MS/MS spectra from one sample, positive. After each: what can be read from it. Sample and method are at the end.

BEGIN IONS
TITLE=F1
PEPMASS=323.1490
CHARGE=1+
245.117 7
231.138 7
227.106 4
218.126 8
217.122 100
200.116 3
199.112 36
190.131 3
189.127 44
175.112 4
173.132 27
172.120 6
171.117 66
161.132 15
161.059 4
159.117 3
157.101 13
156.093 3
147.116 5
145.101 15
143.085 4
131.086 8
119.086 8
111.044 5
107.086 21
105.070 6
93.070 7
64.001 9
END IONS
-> Low-mass fragments fit 173.132 C13H17+, 171.117 C13H15+, 161.132 C12H17+, 157.101 C12H13+, 145.101 C11H13+, 131.086 C10H11+, 119.086 C9H11+, 111.044 C6H7O2+, 107.086 C8H11+, 105.070 C8H9+, 93.070 C7H9+. No confident formula. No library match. Retention time: 234 s.

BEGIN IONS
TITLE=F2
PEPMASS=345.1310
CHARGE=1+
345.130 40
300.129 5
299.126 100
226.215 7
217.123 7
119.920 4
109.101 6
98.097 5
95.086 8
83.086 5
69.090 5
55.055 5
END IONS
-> Low-mass fragments fit 109.101 C8H13+, 98.097 C6H12N+, 95.086 C7H11+, 55.055 C4H7+. No confident formula. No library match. Retention time: 235 s.

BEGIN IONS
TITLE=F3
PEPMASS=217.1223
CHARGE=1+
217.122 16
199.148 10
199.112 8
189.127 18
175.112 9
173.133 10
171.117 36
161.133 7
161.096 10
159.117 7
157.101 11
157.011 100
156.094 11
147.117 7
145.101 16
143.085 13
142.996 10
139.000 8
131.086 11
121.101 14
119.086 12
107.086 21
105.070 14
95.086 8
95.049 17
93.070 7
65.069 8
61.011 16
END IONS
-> Low-mass fragments fit 173.133 C13H17+, 171.117 C13H15+, 161.133 C12H17+, 159.117 C12H15+, 145.101 C11H13+, 143.085 C11H11+, 131.086 C10H11+, 119.086 C9H11+, 107.086 C8H11+, 105.070 C8H9+, 95.086 C7H11+, 95.049 C6H7O+, 93.070 C7H9+. No confident formula. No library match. Retention time: 236 s.

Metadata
Sample origin: Euphorbiaceae
MS platform: Q-Exactive Plus
Preparation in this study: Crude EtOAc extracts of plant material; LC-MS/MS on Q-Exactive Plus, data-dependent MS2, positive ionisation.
Setting: New Caledonia
Extract: ethyl acetate
Material: plant crude extract
Method: Q-Exactive Plus, ddMS2, positive mode
Data set: New Caledonian Euphorbiaceae part2
